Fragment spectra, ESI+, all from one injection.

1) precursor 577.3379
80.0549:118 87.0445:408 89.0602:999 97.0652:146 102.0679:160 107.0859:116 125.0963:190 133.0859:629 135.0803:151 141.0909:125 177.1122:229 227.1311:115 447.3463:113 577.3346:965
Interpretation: Low-mass fragments fit 107.0859 C8H11+, 97.0652 C6H9O+, 89.0602 C4H9O2+, 87.0445 C4H7O2+. Often a marker: 89.0602 (polyethylene glycol unit); isomers are possible. No confident formula. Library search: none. Retention time: 4.0 min.

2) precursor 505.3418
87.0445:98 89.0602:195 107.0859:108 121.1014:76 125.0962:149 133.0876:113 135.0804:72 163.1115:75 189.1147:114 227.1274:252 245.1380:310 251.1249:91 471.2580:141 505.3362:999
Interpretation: Low-mass fragments fit 121.1014 C9H13+, 107.0859 C8H11+, 89.0602 C4H9O2+, 87.0445 C4H7O2+. Often a marker: 89.0602 (polyethylene glycol unit); isomers are possible. No confident formula. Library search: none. Retention time: 4.0 min.

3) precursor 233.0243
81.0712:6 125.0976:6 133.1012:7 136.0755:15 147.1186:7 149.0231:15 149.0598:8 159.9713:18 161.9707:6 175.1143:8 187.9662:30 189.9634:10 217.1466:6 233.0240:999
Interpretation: [M+H]+ of C9H10Cl2N2O, probably Diuron, CN(C)C(=O)Nc1ccc(Cl)c(Cl)c1. Retention time: 4.0 min.

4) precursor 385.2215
81.0705:191[C6H9+] 83.0861:299[C6H11+] 88.0762:181 95.0860:999[C7H11+] 97.1016:395[C7H13+] 99.0445:246[C5H7O2+] 107.0858:261[C8H11+] 109.1015:256[C8H13+] 111.0807:183[C7H11O+] 125.0962:537 189.1121:304[C9H17O4+] 227.1274:225[C12H19O4+] 282.2424:639 385.2206:529[C20H33O7+ (precursor)]
Interpretation: Tentative composition C20H33O7+. This ion alone may not settle the call. Retention time: 4.0 min.

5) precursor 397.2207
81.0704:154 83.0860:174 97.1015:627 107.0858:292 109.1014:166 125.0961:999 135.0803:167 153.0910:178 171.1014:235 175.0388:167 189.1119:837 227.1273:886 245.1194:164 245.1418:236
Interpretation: Low-mass fragments fit 109.1014 C8H13+, 107.0858 C8H11+, 97.1015 C7H13+, 83.0860 C6H11+, 81.0704 C6H9+. Candidate ion formulas, none certain: C21H33O7+, score 0.28. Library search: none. Retention time: 4.0 min.

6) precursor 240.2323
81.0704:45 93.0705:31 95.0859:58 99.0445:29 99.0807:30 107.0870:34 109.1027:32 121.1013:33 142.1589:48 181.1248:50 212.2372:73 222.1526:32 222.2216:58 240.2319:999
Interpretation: The ion is C15H30NO+. Retention time: 4.0 min.

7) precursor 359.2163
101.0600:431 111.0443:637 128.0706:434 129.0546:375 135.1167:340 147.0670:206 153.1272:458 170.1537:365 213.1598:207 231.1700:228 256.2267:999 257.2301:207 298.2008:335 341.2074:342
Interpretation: Losses from the precursor: H2O to 341.2074, C6H10O4 to 213.1598. Candidate ion formulas, none certain: C17H31N2O6+, score 0.78. Top candidate: [M+H]+ of C17H30N2O6. If C17H31N2O6+: assigned ions: 341.2074 C17H29N2O5+, 298.2008 C16H28NO4+, 256.2267 C15H30NO2+, 231.1700 C11H23N2O3+, 213.1598 C11H21N2O2+, 170.1537 C10H20NO+, 153.1272 C10H17O+, 135.1167 C10H15+, 129.0546 C6H9O3+, 128.0706 C6H10NO2+, 111.0443 C6H7O2+, 101.0600 C5H9O2+. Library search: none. Retention time: 4.1 min.

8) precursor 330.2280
81.0704:260[C6H9+] 93.0703:204[C7H9+] 95.0859:241[C7H11+] 107.0857:199[C8H11+] 111.0443:379[C6H7O2+] 128.0706:428[C6H10NO2+] 142.0862:200[C7H12NO2+] 149.1323:441[C11H17+] 167.1429:383[C11H19O+] 184.1694:512[C11H22NO+] 189.1145:222 202.1798:317[C11H24NO2+] 203.1065:999 312.2165:557[C17H30NO4+ (loss of H2O)]
Interpretation: Likely formula C17H31NO5 ([M+H]+, ion C17H32NO5+). A better scan would help confirm this. Retention time: 4.1 min.

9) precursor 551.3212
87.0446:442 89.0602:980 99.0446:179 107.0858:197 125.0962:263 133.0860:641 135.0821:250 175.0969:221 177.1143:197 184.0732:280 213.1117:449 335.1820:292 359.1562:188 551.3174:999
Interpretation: Low-mass fragments fit 107.0858 C8H11+, 99.0446 C5H7O2+, 89.0602 C4H9O2+, 87.0446 C4H7O2+. Often a marker: 89.0602 (polyethylene glycol unit); isomers are possible. No confident formula. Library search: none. Retention time: 4.1 min.

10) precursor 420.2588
83.0860:212[C6H11+] 95.0859:759[C7H11+] 97.1015:279[C7H13+] 107.0858:188[C8H11+] 109.1015:245[C8H13+] 125.0962:531 189.1120:507[C9H17O4+] 213.1119:311[C11H17O4+] 215.1275:519[C11H19O4+] 227.1274:999[C12H19O4+] 229.1432:192[C12H21O4+] 245.1378:613[C12H21O5+] 385.2217:957[C20H33O7+ (loss of H2O + NH3)] 386.2260:276
Interpretation: Tentative composition C20H38NO8+. Retention time: 4.1 min.

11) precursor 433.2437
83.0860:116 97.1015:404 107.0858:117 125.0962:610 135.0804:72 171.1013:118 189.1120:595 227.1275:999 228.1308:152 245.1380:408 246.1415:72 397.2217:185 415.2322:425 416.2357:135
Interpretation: Reads as magnesium adduct ion (MgC18H39N3O5S+). Retention time: 4.1 min.

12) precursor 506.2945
87.0454:256 89.0602:424[C4H9O2+] 95.0860:185[C7H11+] 97.1015:218[C7H13+] 107.0858:181[C8H11+] 125.0962:452 133.0861:216 135.0807:222[C9H11O+] 163.1138:230 189.1120:343[C9H17O4+] 227.1274:999[C12H19O4+] 245.1378:619[C12H21O5+] 453.2477:207[C24H37O8+ (loss of 2 H2O + NH3)] 471.2583:396[C24H39O9+ (loss of H2O + NH3)]
Interpretation: Tentative composition C24H44NO10+. Retention time: 4.1 min.

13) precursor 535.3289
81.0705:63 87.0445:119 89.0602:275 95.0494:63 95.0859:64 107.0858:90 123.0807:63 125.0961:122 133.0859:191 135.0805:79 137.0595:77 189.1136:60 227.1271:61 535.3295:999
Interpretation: Candidate ion formulas, none certain: C30H47O8+, score 0.60. If C30H47O8+: main product ions: 227.1271 C12H19O4+, 137.0595 C8H9O2+, 135.0805 C9H11O+, 123.0807 C8H11O+, 107.0858 C8H11+, 95.0859 C7H11+, 95.0494 C6H7O+, 87.0445 C4H7O2+, 81.0705 C6H9+. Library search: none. Retention time: 4.1 min.

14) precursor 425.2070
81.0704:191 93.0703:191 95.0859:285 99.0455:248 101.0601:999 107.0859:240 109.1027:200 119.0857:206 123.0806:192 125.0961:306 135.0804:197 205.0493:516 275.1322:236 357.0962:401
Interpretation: Low-mass fragments fit 123.0806 C8H11O+, 119.0857 C9H11+, 107.0859 C8H11+, 101.0601 C5H9O2+, 95.0859 C7H11+, 93.0703 C7H9+, 81.0704 C6H9+. No confident formula. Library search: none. Retention time: 4.1 min.

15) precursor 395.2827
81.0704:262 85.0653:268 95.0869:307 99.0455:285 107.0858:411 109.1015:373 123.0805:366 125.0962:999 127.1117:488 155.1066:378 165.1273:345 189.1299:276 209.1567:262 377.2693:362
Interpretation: Low-mass fragments fit 109.1015 C8H13+, 107.0858 C8H11+, 85.0653 C5H9O+, 81.0704 C6H9+. Candidate ion formulas, none certain: C20H43O5S+, score 0.09. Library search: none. Retention time: 4.1 min.

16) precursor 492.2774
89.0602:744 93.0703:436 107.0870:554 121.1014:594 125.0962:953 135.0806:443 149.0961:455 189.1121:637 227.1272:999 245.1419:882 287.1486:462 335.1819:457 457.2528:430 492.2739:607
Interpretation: Low-mass fragments fit 135.0806 C9H11O+, 121.1014 C9H13+, 93.0703 C7H9+, 89.0602 C4H9O2+. Often a marker: 89.0602 (polyethylene glycol unit); isomers are possible. No confident formula. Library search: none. Retention time: 4.1 min.

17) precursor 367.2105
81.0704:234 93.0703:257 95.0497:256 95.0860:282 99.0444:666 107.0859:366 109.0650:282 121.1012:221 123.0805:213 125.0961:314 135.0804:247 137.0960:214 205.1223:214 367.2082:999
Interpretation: Low-mass fragments fit 121.1012 C9H13+, 109.0650 C7H9O+, 107.0859 C8H11+, 99.0444 C5H7O2+, 95.0860 C7H11+, 95.0497 C6H7O+, 93.0703 C7H9+, 81.0704 C6H9+. No confident formula. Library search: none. Retention time: 4.1 min.

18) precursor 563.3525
81.0704:99[C6H9+] 87.0445:219[C4H7O2+] 89.0602:520 97.1016:144[C7H13+] 102.0678:89 107.0859:111[C8H11+] 123.0804:115[C8H11O+] 125.0962:241 133.0860:307 135.0805:91[C9H11O+] 177.1120:110 189.1121:133[C9H17O4+] 387.2387:137[C20H35O7+] 563.3591:999[C30H52NaO8+ (precursor)]
Interpretation: Tentative composition C30H52NaO8+. This ion alone may not settle the call. Retention time: 4.1 min.

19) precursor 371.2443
79.0548:297[C6H7+] 81.0705:400[C6H9+] 83.0861:298[C6H11+] 93.0704:223[C7H9+] 95.0859:333[C7H11+] 97.1015:475[C7H13+] 99.0444:219[C5H7O2+] 107.0858:380[C8H11+] 109.1015:999[C8H13+] 125.0962:569 173.1174:390[C9H17O3+] 199.1356:243 229.1428:309[C12H21O4+] 371.2424:589[C20H35O6+ (precursor)]
Interpretation: Tentative composition C20H35O6+. A better scan would help confirm this. Retention time: 4.1 min.

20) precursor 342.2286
81.0704:589[C6H9+] 83.0868:428 93.0702:506[C7H9+] 95.0859:999[C7H11+] 97.1015:451[C7H13+] 100.0760:777[C5H10NO+] 107.0858:725[C8H11+] 109.1026:536 123.0806:436[C8H11O+] 125.0962:786 189.1120:909[C9H17O4+] 226.1801:677[C13H24NO2+] 249.1847:498[C16H25O2+ (loss of C2H7NO3)] 291.1948:500
Interpretation: Tentative composition C18H32NO5+. Retention time: 4.1 min.

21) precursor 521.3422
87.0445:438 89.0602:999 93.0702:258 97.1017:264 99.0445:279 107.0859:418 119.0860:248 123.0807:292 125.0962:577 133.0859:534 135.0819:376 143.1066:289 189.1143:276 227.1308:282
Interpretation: Low-mass fragments fit 123.0807 C8H11O+, 119.0860 C9H11+, 107.0859 C8H11+, 99.0445 C5H7O2+, 97.1017 C7H13+, 93.0702 C7H9+, 89.0602 C4H9O2+, 87.0445 C4H7O2+. Often a marker: 89.0602 (polyethylene glycol unit); isomers are possible. Candidate ion formulas, none certain: C25H49N2O9+, score 0.34. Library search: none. Retention time: 4.1 min.

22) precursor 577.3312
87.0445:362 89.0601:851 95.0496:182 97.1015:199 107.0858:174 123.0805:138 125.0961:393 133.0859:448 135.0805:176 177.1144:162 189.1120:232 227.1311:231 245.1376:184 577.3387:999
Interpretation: Low-mass fragments fit 107.0858 C8H11+, 97.1015 C7H13+, 95.0496 C6H7O+, 89.0601 C4H9O2+, 87.0445 C4H7O2+. Often a marker: 89.0601 (polyethylene glycol unit); isomers are possible. No confident formula. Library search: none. Retention time: 4.1 min.

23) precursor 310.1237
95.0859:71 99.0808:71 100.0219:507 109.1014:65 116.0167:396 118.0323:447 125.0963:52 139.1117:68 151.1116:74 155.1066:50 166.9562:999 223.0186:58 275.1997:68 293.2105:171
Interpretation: Low-mass fragments fit 109.1014 C8H13+, 99.0808 C6H11O+, 95.0859 C7H11+. No confident formula. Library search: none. Retention time: 4.2 min.

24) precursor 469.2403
81.0704:204[C6H9+] 83.0860:214[C6H11+] 89.0611:175 93.0703:181[C7H9+] 97.1016:433[C7H13+] 107.0858:276[C8H11+] 125.0962:654 133.1011:292 135.0805:157[C9H11O+] 161.0959:191[C11H13O+] 189.1147:367 225.1109:157[C10H18NaO4+] 227.1272:298[C12H19O4+] 469.2410:999[C22H38NaO9+ (precursor)]
Interpretation: Likely formula C22H38O9 ([M+Na]+, ion C22H38NaO9+). A better scan would help confirm this. Retention time: 4.2 min.

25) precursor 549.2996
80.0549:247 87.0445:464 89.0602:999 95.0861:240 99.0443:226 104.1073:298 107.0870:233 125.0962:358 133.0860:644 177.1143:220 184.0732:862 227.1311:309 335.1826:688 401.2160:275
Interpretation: Low-mass fragments fit 104.1073 C5H14NO+, 99.0443 C5H7O2+, 95.0861 C7H11+, 89.0602 C4H9O2+, 87.0445 C4H7O2+. Often a marker: 104.1073 (choline), 89.0602 (polyethylene glycol unit); isomers are possible. No confident formula. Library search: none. Retention time: 4.2 min.

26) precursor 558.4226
87.0445:69[C4H7O2+] 89.0602:154[C4H9O2+] 99.0444:42[C5H7O2+] 99.0808:60[C6H11O+] 107.0858:43[C8H11+] 115.0755:95[C6H11O2+] 117.0912:999[C6H13O2+] 118.0944:62 125.0962:64 133.0859:96 175.1328:407[C9H19O3+] 176.1358:47 233.1743:157[C12H25O4+] 447.3461:83
Interpretation: [M+NH4]+ of C27H56O10; best candidate, uncertain: PPG (9), CC(O)COC(C)COC(C)COC(C)COC(C)COC(C)COC(C)COC(C)COC(C)CO. Likely class: Organooxygen compounds. Retention time: 4.2 min.
Structure candidates for C27H56O10 [M+NH4]+, most likely first: PPG (9), CC(O)COC(C)COC(C)COC(C)COC(C)COC(C)COC(C)COC(C)COC(C)CO: 0.63; other: 0.37

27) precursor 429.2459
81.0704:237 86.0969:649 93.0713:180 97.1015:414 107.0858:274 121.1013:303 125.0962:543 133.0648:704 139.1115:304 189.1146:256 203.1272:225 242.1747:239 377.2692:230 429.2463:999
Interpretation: Low-mass fragments fit 121.1013 C9H13+, 107.0858 C8H11+, 97.1015 C7H13+, 86.0969 C5H12N+, 81.0704 C6H9+. Often a marker: 86.0969 (leucine or isoleucine immonium); isomers are possible. No confident formula. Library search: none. Retention time: 4.2 min.

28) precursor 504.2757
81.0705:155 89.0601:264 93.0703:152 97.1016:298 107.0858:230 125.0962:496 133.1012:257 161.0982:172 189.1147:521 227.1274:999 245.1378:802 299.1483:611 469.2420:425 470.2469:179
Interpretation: Low-mass fragments fit 107.0858 C8H11+, 97.1016 C7H13+, 93.0703 C7H9+, 89.0601 C4H9O2+, 81.0705 C6H9+. Often a marker: 89.0601 (polyethylene glycol unit); isomers are possible. No confident formula. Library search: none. Retention time: 4.2 min.

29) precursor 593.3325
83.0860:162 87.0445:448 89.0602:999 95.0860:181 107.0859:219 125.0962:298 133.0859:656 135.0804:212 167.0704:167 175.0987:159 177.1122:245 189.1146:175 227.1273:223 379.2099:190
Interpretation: Low-mass fragments fit 107.0859 C8H11+, 95.0860 C7H11+, 89.0602 C4H9O2+, 87.0445 C4H7O2+, 83.0860 C6H11+. Often a marker: 89.0602 (polyethylene glycol unit); isomers are possible. No confident formula. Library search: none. Retention time: 4.2 min.

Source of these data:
Listed for the study as a whole: Homo sapiens, environmental samples
Instrument: Orbitrap (Q-Exactive)
Study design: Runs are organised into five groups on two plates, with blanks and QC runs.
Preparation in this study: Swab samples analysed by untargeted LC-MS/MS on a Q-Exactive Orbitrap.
This injection: material: swab
